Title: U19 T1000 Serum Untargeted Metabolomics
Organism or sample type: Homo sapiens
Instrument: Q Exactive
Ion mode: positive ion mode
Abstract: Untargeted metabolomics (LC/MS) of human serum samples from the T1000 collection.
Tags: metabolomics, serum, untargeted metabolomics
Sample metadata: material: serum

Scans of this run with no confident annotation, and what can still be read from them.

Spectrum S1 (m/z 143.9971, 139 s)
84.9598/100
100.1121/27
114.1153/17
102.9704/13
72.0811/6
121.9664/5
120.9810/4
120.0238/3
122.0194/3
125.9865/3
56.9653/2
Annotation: No formula scored well. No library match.

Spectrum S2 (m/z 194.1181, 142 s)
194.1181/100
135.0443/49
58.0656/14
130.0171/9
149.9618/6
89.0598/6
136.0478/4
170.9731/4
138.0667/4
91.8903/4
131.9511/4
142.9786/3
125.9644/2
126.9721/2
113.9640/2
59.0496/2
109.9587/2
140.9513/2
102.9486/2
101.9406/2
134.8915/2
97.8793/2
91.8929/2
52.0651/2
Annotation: Tentative composition C11H16NO2+. Confidence 0.66.
Annotated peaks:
  58.0656 C3H8N+
  59.0496 C3H7O+
  135.0443 C8H7O2+ (loss of C3H9N)
  194.1181 C11H16NO2+ precursor
Possible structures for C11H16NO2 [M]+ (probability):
  0.39 (3-carboxyphenyl)methyl-trimethylazanium, C[N+](C)(C)Cc1cccc(C(=O)O)c1
  0.05 (4-carboxyphenyl)methyl-trimethylazanium, C[N+](C)(C)Cc1ccc(C(=O)O)cc1
  0.56 something else

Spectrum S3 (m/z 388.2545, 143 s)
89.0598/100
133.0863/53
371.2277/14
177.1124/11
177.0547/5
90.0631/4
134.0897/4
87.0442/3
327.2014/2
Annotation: Likely Octaethylene glycol, OCCOCCOCCOCCOCCOCCOCCOCCO (C16H34O9, [M+NH4]+). Likely class: Organooxygen compounds. Confidence 0.89.
Annotated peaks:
  89.0598 C4H9O2+ (piece *CCOCCO)
  133.0863 C6H13O3+ (piece *CCOCCOCCO)
  177.0547 C10H9O3+
  177.1124 C8H17O4+ (piece *CCOCCOCCOCCO)
  371.2277 C16H35O9+ (loss of NH3)
Possible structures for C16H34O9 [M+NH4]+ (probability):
  0.89 Octaethylene glycol, OCCOCCOCCOCCOCCOCCOCCOCCO
  0.11 something else

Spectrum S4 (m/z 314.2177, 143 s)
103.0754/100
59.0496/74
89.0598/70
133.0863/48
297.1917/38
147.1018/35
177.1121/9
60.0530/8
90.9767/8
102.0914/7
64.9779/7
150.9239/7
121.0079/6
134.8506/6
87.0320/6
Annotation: Likely hexaethylene glycol monomethyl ether, COCCOCCOCCOCCOCCOCCO (C13H28O7, [M+NH4]+). Confidence 0.77.
Annotated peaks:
  59.0496 C3H7O+
  89.0598 C4H9O2+
  103.0754 C5H11O2+ (piece *CCOCCOC)
  133.0863 C6H13O3+
  147.1018 C7H15O3+ (piece *CCOCCOCCOC)
  297.1917 C13H29O7+ (loss of NH3)
Possible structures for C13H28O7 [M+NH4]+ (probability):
  0.77 hexaethylene glycol monomethyl ether, COCCOCCOCCOCCOCCOCCO
  0.23 something else

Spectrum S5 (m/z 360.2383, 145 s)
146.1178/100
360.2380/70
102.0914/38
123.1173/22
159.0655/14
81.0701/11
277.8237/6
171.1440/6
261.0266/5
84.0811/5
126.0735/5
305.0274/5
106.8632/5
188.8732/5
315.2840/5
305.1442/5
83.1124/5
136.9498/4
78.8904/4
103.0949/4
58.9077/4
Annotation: Tentative formulas, best first: C18H34NO6+ 0.51. Assuming C18H34NO6+: fragments: 159.0655 C7H11O4+, 146.1178 C7H16NO2+, 123.1173 C9H15+, 102.0914 C5H12NO+, 84.0811 C5H10N+, 81.0701 C6H9+. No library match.

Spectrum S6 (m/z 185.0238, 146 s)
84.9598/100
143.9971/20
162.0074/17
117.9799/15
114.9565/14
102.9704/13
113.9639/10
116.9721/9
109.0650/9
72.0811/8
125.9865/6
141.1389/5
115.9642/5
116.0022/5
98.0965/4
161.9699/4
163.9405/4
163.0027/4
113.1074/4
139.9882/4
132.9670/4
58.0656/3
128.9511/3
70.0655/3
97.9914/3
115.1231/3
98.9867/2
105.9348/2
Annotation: Likely inorganic or metal-containing ion. Confidence 0.80.

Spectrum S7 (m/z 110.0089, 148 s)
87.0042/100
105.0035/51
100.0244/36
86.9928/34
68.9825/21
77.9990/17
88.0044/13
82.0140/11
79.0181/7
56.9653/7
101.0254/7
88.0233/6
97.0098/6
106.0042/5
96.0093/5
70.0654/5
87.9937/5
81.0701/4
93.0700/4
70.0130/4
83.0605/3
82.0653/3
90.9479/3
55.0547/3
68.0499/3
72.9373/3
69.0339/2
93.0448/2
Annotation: Likely magnesium adduct ion: MgC3H4NO2+. Confidence 0.94.

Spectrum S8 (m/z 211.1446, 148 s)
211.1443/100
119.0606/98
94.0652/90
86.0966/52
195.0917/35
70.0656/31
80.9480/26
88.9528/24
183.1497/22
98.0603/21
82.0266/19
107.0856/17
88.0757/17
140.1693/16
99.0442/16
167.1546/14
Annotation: Ion C11H19N2O2+, likely [M+H]+ of C11H18N2O2; structure open. Confidence 0.93.
Annotated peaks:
  70.0656 C4H8N+
  86.0966 C5H12N+
  88.0757 C4H10NO+
  94.0652 C6H8N+
  98.0603 C5H8NO+
  99.0442 C5H7O2+
  107.0856 C8H11+
  167.1546 C10H19N2+ (loss of CO2)
  183.1497 C10H19N2O+ (loss of CO)
  211.1443 C11H19N2O2+ precursor
Possible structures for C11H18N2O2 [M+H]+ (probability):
  0.30 Cyclo(proline-leucine), CC(C)CC1NC(=O)C2CCCN2C1=O
  0.70 something else

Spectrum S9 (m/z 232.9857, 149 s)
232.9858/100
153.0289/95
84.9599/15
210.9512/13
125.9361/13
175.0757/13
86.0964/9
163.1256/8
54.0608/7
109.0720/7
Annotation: Losses from the precursor: SO3 to 153.0289. No formula scored well. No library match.

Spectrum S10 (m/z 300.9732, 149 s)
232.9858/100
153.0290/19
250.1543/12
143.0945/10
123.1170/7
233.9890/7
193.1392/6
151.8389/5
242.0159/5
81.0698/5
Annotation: Likely inorganic or metal-containing ion. This scan alone may not settle the call. Confidence 0.78.

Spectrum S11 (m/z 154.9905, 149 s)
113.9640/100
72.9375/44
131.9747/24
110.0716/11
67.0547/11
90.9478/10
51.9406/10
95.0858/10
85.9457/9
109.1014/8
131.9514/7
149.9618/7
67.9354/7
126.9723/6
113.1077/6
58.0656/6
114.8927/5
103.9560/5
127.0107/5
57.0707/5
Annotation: Likely inorganic or metal-containing ion. Confidence 0.80.

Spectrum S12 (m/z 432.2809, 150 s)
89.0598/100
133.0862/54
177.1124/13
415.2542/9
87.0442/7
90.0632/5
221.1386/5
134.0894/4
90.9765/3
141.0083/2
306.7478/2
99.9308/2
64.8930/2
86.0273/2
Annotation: Likely Nonaethylene glycol, OCCOCCOCCOCCOCCOCCOCCOCCOCCO (C18H38O10, [M+NH4]+). Confidence 0.87.
Annotated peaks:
  87.0442 C4H7O2+
  89.0598 C4H9O2+ (piece *CCOCCO)
  133.0862 C6H13O3+ (piece *CCOCCOCCO)
  177.1124 C8H17O4+ (piece *CCOCCOCCOCCO)
  221.1386 C10H21O5+ (piece *CCOCCOCCOCCOCCO)
  415.2542 C18H39O10+ (loss of NH3)
Possible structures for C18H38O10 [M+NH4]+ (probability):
  0.87 Nonaethylene glycol, OCCOCCOCCOCCOCCOCCOCCOCCOCCO
  0.13 something else

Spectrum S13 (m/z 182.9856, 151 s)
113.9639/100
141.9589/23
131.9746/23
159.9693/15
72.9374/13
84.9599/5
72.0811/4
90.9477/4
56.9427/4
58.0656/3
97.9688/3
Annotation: Likely inorganic or metal-containing ion. Confidence 0.80.

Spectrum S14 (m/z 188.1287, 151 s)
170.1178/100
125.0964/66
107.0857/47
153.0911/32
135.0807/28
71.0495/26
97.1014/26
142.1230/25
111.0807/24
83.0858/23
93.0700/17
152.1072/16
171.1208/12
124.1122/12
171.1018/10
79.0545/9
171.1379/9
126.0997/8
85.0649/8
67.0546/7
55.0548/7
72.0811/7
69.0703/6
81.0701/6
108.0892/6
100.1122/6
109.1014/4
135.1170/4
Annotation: Tentatively 9-amino-9-oxononanoic acid, NC(=O)CCCCCCCC(=O)O (C9H17NO3, [M+H]+). Confidence 0.51.
Annotated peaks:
  55.0548 C4H7+
  67.0546 C5H7+
  69.0703 C5H9+
  71.0495 C4H7O+
  72.0811 C4H10N+
  79.0545 C6H7+
  81.0701 C6H9+
  83.0858 C6H11+
  85.0649 C5H9O+
  93.0700 C7H9+ (loss of C2H9NO3)
  97.1014 C7H13+ (loss of C2H5NO3)
  100.1122 C6H14N+ (loss of C3H4O3)
  107.0857 C8H11+ (loss of CH7NO3)
  109.1014 C8H13+ (loss of CH5NO3)
  111.0807 C7H11O+ (loss of C2H7NO2)
  124.1122 C8H14N+ (loss of CH2O2 + H2O)
  125.0964 C8H13O+ (loss of CH5NO2)
  135.0807 C9H11O+ (loss of 2 H2O + NH3)
  142.1230 C8H16NO+ (loss of CH2O2)
  152.1072 C9H14NO+ (loss of 2 H2O)
  153.0911 C9H13O2+ (loss of H2O + NH3)
  170.1178 C9H16NO2+ (loss of H2O)
  171.1018 C9H15O3+ (loss of NH3)
Possible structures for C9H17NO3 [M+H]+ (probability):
  0.51 9-amino-9-oxononanoic acid, NC(=O)CCCCCCCC(=O)O
  0.07 8-amino-7-oxononanoic acid, CC(N)C(=O)CCCCCC(=O)O
  0.05 8-amino-2-methyl-8-oxooctanoic acid, CC(CCCCCC(N)=O)C(=O)O
  0.37 something else

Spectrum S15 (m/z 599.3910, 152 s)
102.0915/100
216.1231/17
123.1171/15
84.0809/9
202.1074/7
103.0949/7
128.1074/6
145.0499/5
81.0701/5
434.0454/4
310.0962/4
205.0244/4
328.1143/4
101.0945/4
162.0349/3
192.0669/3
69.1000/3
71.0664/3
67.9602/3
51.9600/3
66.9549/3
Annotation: By mass alone: 128.1074 C7H14NO+, 123.1171 C9H15+, 102.0915 C5H12NO+, 84.0809 C5H10N+. No formula scored well. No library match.
